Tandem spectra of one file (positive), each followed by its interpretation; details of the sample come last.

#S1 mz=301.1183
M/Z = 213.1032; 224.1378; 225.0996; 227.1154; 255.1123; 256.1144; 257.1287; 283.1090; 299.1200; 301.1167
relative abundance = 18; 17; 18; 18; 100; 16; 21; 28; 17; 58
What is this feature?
Composition C16H17N2O4+; not identified further. RT = 4.0 min

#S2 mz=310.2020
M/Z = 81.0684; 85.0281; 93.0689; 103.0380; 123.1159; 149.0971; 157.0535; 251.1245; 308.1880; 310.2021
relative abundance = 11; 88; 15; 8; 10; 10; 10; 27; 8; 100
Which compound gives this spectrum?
Composition C17H28NO4+; not identified further. This scan alone may not settle the call. RT = 4.1 min.
Peak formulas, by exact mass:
85.0281 C4H5O2+
93.0689 C7H9+
103.0380 C4H7O3+
123.1159 C9H15+
310.2021 C17H28NO4+ (precursor)

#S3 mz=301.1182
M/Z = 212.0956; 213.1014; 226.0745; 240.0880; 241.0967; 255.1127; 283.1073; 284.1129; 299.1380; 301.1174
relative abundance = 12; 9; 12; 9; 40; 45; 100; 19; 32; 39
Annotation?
Likely formula C16H16N2O4 ([M+H]+, ion C16H17N2O4+). RT = 4.1 min.
Peak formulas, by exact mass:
213.1014 C13H13N2O+ (C3H4O3 lost)
241.0967 C14H13N2O2+ (C2H4O2 lost)
255.1127 C15H15N2O2+ (CH2O2 lost)
283.1073 C16H15N2O3+ (H2O lost)
301.1174 C16H17N2O4+ (precursor)

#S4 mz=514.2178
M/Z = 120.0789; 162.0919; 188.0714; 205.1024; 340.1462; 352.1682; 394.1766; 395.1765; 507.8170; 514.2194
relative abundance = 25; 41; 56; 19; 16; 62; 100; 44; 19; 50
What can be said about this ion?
Best ion formula, uncertain: C26H32N3O8+. This scan alone may not settle the call. RT = 4.1 min

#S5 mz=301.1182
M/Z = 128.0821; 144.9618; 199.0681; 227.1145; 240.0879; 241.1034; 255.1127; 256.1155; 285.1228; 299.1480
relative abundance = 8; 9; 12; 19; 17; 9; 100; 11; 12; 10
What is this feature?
Losses from the precursor: CH2O2 to 255.1127. Tentative formulas, best first: C16H17N2O4+, score 0.82. The first would be C16H16N2O4 as [M+H]+. RT = 4.0 min

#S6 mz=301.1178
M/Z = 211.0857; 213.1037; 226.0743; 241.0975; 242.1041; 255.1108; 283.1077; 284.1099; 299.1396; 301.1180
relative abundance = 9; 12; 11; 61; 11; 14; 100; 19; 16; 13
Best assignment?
Likely formula C16H16N2O4 ([M+H]+, ion C16H17N2O4+). RT = 4.1 min

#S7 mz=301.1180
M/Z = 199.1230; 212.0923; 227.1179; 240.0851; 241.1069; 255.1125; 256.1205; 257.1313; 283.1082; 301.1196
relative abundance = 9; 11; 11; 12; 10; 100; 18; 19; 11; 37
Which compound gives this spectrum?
Likely formula C16H16N2O4 ([M+H]+, ion C16H17N2O4+). RT = 4.0 min.
Peak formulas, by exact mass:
199.1230 C13H15N2+
227.1179 C14H15N2O+ (C2H2O3 lost)
255.1125 C15H15N2O2+ (CH2O2 lost)
256.1205 C15H16N2O2+•
301.1196 C16H17N2O4+ (precursor)

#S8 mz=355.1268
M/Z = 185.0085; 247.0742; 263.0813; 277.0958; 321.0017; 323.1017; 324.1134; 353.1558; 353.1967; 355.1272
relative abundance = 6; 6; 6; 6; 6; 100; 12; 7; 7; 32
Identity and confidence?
Composition C17H20N2NaO5+; not identified further. This ion alone may not settle the call. RT = 4.1 min

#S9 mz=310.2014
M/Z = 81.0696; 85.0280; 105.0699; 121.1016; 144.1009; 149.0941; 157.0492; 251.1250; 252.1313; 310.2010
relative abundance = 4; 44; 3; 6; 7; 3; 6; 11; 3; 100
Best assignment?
A weak lead: CAR 10:3, C17H27NO4, [M+H]+. RT = 4.2 min.
Peak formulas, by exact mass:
81.0696 C6H9+
85.0280 C4H5O2+
105.0699 C8H9+
121.1016 C9H13+
144.1009 C7H14NO2+
157.0492 C7H9O4+
310.2010 C17H28NO4+ (precursor)

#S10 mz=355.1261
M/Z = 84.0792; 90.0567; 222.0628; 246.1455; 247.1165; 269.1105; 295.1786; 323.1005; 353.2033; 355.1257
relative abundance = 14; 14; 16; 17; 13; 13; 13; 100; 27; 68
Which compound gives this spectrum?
Best ion formula, uncertain: C17H20N2NaO5+. This ion alone may not settle the call. RT = 4.0 min

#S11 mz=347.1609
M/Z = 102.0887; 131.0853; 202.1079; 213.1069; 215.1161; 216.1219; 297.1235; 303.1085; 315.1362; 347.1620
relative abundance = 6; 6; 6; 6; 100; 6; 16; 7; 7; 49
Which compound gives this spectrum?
Best ion formula, uncertain: C18H23N2O5+. This scan alone may not settle the call. RT = 4.2 min

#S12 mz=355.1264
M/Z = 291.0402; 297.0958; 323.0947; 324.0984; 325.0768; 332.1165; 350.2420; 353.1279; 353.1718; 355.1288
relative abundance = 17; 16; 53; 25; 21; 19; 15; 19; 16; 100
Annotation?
Unknown. RT = 4.0 min

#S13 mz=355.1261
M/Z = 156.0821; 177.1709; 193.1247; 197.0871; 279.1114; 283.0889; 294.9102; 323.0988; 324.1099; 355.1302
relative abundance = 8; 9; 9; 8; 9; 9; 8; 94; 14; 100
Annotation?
Losses from the precursor: CH4O to 323.0988. RT = 4.1 min

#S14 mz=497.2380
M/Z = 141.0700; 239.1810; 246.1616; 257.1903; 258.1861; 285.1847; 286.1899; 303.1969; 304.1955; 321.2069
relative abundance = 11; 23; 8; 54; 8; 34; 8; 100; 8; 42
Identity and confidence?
Composition C25H37O10+; not identified further. This scan alone may not settle the call. RT = 4.0 min

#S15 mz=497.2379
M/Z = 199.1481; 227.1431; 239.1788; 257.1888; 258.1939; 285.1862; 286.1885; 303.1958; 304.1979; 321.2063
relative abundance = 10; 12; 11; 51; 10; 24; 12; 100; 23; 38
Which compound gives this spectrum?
Likely formula C25H36O10 ([M+H]+, ion C25H37O10+). RT = 4.1 min

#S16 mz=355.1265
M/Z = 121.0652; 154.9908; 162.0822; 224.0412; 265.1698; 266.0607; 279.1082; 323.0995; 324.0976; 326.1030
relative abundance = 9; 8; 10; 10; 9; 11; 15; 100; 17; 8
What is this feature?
Likely formula C17H20N2O5 ([M+Na]+, ion C17H20N2NaO5+). This ion alone may not settle the call. RT = 4.2 min.
Peak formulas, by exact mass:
121.0652 C8H9O+
323.0995 C16H16N2NaO4+ (CH4O lost)

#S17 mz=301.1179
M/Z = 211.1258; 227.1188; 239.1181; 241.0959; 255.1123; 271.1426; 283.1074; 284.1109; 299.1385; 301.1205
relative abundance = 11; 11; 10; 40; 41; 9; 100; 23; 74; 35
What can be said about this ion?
Composition C16H17N2O4+; not identified further. This scan alone may not settle the call. RT = 4.2 min.
Peak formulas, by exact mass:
239.1181 C15H15N2O+ (CH2O3 lost)
241.0959 C14H13N2O2+ (C2H4O2 lost)
255.1123 C15H15N2O2+ (CH2O2 lost)
283.1074 C16H15N2O3+ (H2O lost)
301.1205 C16H17N2O4+ (precursor)

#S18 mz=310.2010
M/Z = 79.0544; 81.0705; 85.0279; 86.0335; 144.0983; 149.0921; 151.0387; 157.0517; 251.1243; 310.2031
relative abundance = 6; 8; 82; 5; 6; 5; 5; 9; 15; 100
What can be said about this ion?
Small ions: 85.0279 C4H5O2+, 79.0544 C6H7+. Tentative formulas, best first: C17H28NO4+, score 0.40. RT = 4.2 min

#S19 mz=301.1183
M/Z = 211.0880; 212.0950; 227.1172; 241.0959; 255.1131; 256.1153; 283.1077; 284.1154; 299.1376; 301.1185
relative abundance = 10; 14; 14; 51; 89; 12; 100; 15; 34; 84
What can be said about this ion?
Likely formula C16H16N2O4 ([M+H]+, ion C16H17N2O4+). RT = 4.1 min.
Peak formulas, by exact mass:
227.1172 C14H15N2O+ (C2H2O3 lost)
241.0959 C14H13N2O2+ (C2H4O2 lost)
283.1077 C16H15N2O3+ (H2O lost)
284.1154 C16H16N2O3+•
301.1185 C16H17N2O4+ (precursor)

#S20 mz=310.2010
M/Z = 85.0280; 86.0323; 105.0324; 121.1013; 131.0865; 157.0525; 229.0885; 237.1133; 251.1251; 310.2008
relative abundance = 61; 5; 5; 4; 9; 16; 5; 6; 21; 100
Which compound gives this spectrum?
Likely formula C17H27NO4 ([M+H]+, ion C17H28NO4+). RT = 4.2 min.
Peak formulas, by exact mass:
85.0280 C4H5O2+
105.0324 C7H5O+
121.1013 C9H13+
157.0525 C10H7NO+•
310.2008 C17H28NO4+ (precursor)

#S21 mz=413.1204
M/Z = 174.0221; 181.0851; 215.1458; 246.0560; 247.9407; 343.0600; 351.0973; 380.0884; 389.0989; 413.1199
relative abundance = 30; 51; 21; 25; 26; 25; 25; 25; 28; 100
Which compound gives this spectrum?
Best ion formula, uncertain: C20H22NaO8+. Much of the strong signal is not assigned to this ion. RT = 4.2 min

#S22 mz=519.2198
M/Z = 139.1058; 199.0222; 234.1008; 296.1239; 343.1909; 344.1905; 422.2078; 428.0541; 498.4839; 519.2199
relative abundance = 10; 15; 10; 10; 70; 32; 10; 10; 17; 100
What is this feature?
Best ion formula, uncertain: C25H36NaO10+. RT = 4.1 min

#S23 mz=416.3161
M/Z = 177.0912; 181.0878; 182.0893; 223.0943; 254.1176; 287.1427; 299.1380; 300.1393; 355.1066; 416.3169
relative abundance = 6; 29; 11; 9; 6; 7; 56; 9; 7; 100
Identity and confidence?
Not annotated. RT = 4.3 min

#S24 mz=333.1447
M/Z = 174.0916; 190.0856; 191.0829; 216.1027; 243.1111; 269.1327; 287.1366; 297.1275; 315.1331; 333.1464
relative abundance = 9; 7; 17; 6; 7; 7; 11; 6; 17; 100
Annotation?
Losses from the precursor: H2O to 315.1331. RT = 4.2 min

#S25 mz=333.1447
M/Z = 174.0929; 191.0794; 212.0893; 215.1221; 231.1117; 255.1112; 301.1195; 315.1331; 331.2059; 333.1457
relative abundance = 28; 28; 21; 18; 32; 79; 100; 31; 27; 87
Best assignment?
Losses from the precursor: H2O to 315.1331. RT = 3.9 min

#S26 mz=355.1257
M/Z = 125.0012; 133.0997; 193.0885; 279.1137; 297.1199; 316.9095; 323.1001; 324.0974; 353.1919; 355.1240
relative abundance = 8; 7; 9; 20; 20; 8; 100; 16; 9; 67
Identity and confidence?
Best ion formula, uncertain: C17H20N2NaO5+. This scan alone may not settle the call. RT = 4.0 min.
Peak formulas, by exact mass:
297.1199 C15H18N2NaO3+ (C2H2O2 lost)
323.1001 C16H16N2NaO4+ (CH4O lost)
355.1240 C17H20N2NaO5+ (precursor)

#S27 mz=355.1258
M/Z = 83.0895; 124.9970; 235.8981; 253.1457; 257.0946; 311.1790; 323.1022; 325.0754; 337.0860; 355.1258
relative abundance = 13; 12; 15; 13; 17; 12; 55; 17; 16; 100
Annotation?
Best ion formula, uncertain: C17H20N2NaO5+. This scan alone may not settle the call. RT = 4.0 min

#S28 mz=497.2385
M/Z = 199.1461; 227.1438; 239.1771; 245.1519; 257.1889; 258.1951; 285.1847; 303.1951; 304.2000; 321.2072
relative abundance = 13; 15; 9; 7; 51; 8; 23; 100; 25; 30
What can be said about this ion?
Composition C25H37O10+; not identified further. This scan alone may not settle the call. RT = 4.0 min.
Peak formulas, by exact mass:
245.1519 C16H21O2+
257.1889 C18H25O+
285.1847 C19H25O2+
303.1951 C19H27O3+

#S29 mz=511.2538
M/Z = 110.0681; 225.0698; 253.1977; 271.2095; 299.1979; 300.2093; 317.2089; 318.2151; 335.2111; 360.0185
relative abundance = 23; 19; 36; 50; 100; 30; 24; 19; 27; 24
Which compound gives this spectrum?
Composition C26H39O10+; not identified further. This scan alone may not settle the call. Much of the strong signal is not assigned to this ion. RT = 4.3 min

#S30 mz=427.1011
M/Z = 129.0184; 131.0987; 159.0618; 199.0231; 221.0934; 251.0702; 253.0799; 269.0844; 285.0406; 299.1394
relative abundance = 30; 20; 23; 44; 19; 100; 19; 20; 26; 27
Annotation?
Best ion formula, uncertain: C20H20NaO9+. This ion alone may not settle the call. RT = 4.2 min

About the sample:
Source: Homo sapiens
Instrument: maXis 4G
Preparation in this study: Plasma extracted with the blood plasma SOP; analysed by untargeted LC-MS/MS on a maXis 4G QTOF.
Material: blood plasma
Clinical group: healthy
Title: Nobel twin study blood plasma
Keywords: blood, serum, twins, NAFLD, Cirrhosis
